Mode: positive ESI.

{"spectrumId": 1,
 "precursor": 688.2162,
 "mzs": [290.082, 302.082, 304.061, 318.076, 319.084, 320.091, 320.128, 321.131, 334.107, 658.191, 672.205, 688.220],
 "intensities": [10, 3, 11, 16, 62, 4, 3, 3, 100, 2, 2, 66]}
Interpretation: Tentative formulas, best first: C40H34NO10+ (score 0.10, explains 88%). Collision energy 27.5.

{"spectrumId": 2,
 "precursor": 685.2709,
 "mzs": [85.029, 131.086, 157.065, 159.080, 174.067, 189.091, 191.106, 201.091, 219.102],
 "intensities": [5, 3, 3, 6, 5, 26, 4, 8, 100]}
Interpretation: Tentatively COc1cc(C2c3cc(O)c(OC)cc3CC(CO)C2COC2OC(CO)C(O)C(O)C2OC2OC(CO)C(O)C(O)C2O)ccc1O or a related isomer (C32H44O16, [M+H]+). Likely class: Lignan glycosides. Collision energy 27.5.
Assigned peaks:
- m/z 85.029 C4H5O2+
- m/z 159.080 C11H11O+
- m/z 189.091 C12H13O2+
- m/z 201.091 C13H13O2+
- m/z 219.102 C13H15O3+
Structure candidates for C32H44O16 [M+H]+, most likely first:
- COc1cc(C2c3cc(O)c(OC)cc3CC(CO)C2COC2OC(CO)C(O)C(O)C2OC2OC(CO)C(O)C(O)C2O)ccc1O: 0.15
- not listed: 0.85

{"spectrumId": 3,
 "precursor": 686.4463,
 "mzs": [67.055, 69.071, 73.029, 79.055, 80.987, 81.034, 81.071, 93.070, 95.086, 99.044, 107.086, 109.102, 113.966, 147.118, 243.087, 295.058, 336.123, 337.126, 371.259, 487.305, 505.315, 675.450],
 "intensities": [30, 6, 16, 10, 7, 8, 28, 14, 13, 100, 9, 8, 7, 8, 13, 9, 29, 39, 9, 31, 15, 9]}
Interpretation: Low-mass fragments fit 109.102 C8H13+, 107.086 C8H11+, 99.044 C5H7O2+, 95.086 C7H11+, 93.070 C7H9+, 81.034 C5H5O+. Collision energy 27.5.

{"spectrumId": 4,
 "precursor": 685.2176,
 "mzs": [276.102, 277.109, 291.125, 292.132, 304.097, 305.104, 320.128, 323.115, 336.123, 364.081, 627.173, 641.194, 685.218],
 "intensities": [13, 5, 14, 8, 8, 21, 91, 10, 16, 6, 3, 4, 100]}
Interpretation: Not annotated. Collision energy 27.5.

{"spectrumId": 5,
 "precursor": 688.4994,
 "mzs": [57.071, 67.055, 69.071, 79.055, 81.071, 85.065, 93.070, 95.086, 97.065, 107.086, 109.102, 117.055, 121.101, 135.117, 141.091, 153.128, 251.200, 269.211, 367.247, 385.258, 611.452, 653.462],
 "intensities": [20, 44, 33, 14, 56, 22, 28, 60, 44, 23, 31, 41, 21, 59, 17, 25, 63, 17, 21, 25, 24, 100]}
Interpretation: Tentative composition C37H70NO10+. Collision energy 27.5.
Assigned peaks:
- m/z 57.071 C4H9+
- m/z 67.055 C5H7+
- m/z 69.071 C5H9+
- m/z 79.055 C6H7+
- m/z 81.071 C6H9+
- m/z 85.065 C5H9O+
- m/z 93.070 C7H9+
- m/z 95.086 C7H11+
- m/z 97.065 C6H9O+
- m/z 107.086 C8H11+
- m/z 109.102 C8H13+
- m/z 117.055 C5H9O3+
- m/z 121.101 C9H13+
- m/z 135.117 C10H15+
- m/z 141.091 C8H13O2+
- m/z 153.128 C10H17O+
- m/z 251.200 C16H27O2+
- m/z 269.211 C16H29O3+
- m/z 367.247 C21H35O5+
- m/z 385.258 C21H37O6+
- m/z 611.452 C35H63O8+ (C2H7NO2 lost)
- m/z 653.462 C37H65O9+ (H2O + NH3 lost)

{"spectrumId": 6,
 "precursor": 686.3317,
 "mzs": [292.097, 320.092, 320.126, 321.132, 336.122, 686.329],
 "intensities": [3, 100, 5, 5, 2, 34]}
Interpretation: Tentative formulas, best first: C32H52N3O11S+ (score 0.15, explains 100%). Collision energy 27.5.

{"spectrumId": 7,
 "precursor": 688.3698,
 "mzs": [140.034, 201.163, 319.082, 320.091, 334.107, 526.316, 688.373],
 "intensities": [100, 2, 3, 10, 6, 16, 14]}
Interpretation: Tentative formulas, best first: C37H54NO11+ (score 0.57, explains 100%). If C37H54NO11+: fragment formulas: 526.316 C31H44NO6+, 334.107 C20H16NO4+, 320.091 C19H14NO4+. Mass differences fit C6H10O5 to 526.316. Collision energy 27.5.

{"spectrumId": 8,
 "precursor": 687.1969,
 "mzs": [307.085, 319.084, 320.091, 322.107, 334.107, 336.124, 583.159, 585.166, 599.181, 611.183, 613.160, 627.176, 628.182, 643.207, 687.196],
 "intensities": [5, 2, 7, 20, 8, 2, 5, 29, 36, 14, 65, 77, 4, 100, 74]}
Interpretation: Mass differences fit CO2 to 643.207, C2H4O2 to 627.176. Collision energy 27.5.

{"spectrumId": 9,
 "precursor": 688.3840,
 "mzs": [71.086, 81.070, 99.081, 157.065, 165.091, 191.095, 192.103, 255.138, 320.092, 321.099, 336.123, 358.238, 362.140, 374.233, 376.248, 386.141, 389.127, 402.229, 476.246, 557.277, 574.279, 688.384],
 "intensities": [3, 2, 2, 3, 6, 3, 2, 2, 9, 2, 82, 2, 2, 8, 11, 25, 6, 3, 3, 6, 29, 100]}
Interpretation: Tentative formulas, best first: C41H54NO8+ (score 0.31, explains 97%). Collision energy 27.5.

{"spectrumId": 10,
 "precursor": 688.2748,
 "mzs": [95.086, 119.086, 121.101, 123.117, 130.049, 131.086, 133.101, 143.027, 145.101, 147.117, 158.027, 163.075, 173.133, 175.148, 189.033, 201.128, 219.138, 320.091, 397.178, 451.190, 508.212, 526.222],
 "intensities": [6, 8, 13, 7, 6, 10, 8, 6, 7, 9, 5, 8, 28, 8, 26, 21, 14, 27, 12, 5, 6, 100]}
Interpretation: Tentative formulas, best first: C38H42NO11+ (score 0.55, explains 97%). If right, neutral C38H41NO11, [M+H]+. If C38H42NO11+: fragment formulas: 526.222 C32H32NO6+, 508.212 C32H30NO5+, 451.190 C30H27O4+, 397.178 C27H25O3+, 320.091 C19H14NO4+, 219.138 C14H19O2+, 201.128 C14H17O+, 175.148 C13H19+, 173.133 C13H17+, 163.075 C10H11O2+, 147.117 C11H15+, 145.101 C11H13+, 133.101 C10H13+, 131.086 C10H11+, 130.049 C5H8NO3+, 123.117 C9H15+, 121.101 C9H13+, 119.086 C9H11+, 95.086 C7H11+. Mass differences fit C6H10O5 to 526.222. Collision energy 27.5.

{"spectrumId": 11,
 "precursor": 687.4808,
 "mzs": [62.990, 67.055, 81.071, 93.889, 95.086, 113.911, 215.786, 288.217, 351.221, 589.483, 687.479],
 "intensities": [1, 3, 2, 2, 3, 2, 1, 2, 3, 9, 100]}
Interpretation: Tentative composition C39H68NaO8+. Collision energy 27.5.
Assigned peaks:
- m/z 67.055 C5H7+
- m/z 81.071 C6H9+
- m/z 95.086 C7H11+
- m/z 589.483 C37H65O5+ (C2H3NaO3 lost)
- m/z 687.479 precursor
Structure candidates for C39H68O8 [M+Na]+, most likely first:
- CCCCCCCCCCCCC(O)C1CCC(C(CC(O)CCCCCCCCCC(=O)CCC2=CC(C)OC2=O)OC(C)=O)O1: 0.20
- Plagioneurin C, CCCCCCCCCCCCC(O)C1CCC(C(O)CC(CCCCC(=O)CCCCCCCC2=CC(C)OC2=O)OC(C)=O)O1: 0.10
- CCCCC(O)CCCCCC(OC(C)=O)C1CCC(C2CCC(C(O)CCCCCCCCCCCCC3=CC(C)OC3=O)O2)O1: 0.05
- not listed: 0.65

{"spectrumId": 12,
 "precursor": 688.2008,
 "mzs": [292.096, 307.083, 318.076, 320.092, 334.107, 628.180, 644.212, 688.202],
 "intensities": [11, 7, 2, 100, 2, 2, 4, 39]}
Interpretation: Tentative formulas, best first: C29H39NO16P+ (score 0.20, explains 100%); C36H34NO13+ (score 0.09, explains 100%). Collision energy 27.5.

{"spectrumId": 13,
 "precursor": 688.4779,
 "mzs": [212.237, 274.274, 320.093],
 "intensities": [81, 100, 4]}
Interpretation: Tentative formulas, best first: C40H66NO8+ (score 0.81, explains 90%). If right, neutral C40H65NO8, [M+H]+. If C40H66NO8+: assigned ions: 320.093 C19H14NO4+, 274.274 C16H36NO2+, 212.237 C14H30N+. Collision energy 27.5.

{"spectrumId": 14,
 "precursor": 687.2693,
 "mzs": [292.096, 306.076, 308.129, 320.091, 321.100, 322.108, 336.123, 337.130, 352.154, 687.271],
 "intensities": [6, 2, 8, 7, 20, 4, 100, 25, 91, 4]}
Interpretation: Tentative formulas, best first: C41H39N2O8+ (score 0.14, explains 100%). Collision energy 27.5.

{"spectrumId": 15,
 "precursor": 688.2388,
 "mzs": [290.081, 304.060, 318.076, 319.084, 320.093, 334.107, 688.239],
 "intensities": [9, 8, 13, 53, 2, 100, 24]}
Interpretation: Tentative formulas, best first: C37H38NO12+ (score 0.54, explains 100%). If C37H38NO12+: fragment formulas: 334.107 C20H16NO4+, 318.076 C19H12NO4+, 304.060 C18H10NO4+, 290.081 C18H12NO3+. Collision energy 27.5.

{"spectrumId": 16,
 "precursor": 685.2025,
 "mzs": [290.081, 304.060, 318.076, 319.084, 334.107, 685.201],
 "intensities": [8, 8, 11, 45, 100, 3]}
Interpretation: Tentative formulas, best first: C36H33N2O12+ (score 0.23, explains 100%). Collision energy 27.5.

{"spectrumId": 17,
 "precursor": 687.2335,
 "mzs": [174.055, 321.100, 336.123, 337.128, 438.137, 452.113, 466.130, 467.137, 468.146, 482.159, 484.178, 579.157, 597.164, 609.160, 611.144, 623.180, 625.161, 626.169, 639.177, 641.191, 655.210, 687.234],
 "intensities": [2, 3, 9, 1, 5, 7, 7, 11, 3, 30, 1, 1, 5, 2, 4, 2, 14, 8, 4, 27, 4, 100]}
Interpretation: Mass differences fit CH4O to 655.210, C2H6O to 641.191. Collision energy 27.5.

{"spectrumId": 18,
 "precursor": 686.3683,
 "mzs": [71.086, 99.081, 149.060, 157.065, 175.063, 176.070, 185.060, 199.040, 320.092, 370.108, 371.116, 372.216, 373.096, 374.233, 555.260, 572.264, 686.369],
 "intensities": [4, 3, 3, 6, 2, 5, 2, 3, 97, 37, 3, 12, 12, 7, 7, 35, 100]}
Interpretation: Tentative formulas, best first: C41H52NO8+ (score 0.29, explains 89%). Collision energy 27.5.

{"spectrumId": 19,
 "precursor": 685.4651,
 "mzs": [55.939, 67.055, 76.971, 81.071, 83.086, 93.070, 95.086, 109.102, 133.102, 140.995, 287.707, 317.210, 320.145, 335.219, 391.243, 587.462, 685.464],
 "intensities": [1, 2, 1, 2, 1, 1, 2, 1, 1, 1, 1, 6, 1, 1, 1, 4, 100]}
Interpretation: Low-mass fragments fit 109.102 C8H13+, 95.086 C7H11+, 93.070 C7H9+. Collision energy 27.5.

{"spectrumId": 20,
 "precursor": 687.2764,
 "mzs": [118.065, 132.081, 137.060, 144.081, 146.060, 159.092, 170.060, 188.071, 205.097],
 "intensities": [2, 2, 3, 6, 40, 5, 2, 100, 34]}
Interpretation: Tentative formulas, best first: C34H43N2O13+ (score 0.25, explains 100%). Low-mass fragments fit 159.092 C10H11N2+, 144.081 C10H10N+. Collision energy 27.5.

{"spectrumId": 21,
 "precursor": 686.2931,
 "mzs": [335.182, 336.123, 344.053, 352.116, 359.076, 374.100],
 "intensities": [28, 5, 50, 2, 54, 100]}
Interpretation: Tentative formulas, best first: C37H45NNaO10+ (score 0.21, explains 95%). Collision energy 27.5.

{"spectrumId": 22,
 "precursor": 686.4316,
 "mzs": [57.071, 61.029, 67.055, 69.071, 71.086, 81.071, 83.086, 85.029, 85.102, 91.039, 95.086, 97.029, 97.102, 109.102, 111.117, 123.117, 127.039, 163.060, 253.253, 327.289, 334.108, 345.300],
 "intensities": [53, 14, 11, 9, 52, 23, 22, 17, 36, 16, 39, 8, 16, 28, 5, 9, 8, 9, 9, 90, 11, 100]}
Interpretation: Tentative composition C32H64NO14+. Collision energy 27.5.
Assigned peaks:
- m/z 57.071 C4H9+
- m/z 61.029 C2H5O2+
- m/z 67.055 C5H7+
- m/z 69.071 C5H9+
- m/z 71.086 C5H11+
- m/z 81.071 C6H9+
- m/z 83.086 C6H11+
- m/z 85.029 C4H5O2+
- m/z 85.102 C6H13+
- m/z 91.039 C3H7O3+
- m/z 95.086 C7H11+
- m/z 97.029 C5H5O2+
- m/z 97.102 C7H13+
- m/z 109.102 C8H13+
- m/z 111.117 C8H15+
- m/z 123.117 C9H15+
- m/z 127.039 C6H7O3+
- m/z 163.060 C6H11O5+
- m/z 253.253 C17H33O+
- m/z 327.289 C20H39O3+
- m/z 345.300 C20H41O4+

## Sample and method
Study organism: Coptis chinensis
Instrument: Q Exactive
Title: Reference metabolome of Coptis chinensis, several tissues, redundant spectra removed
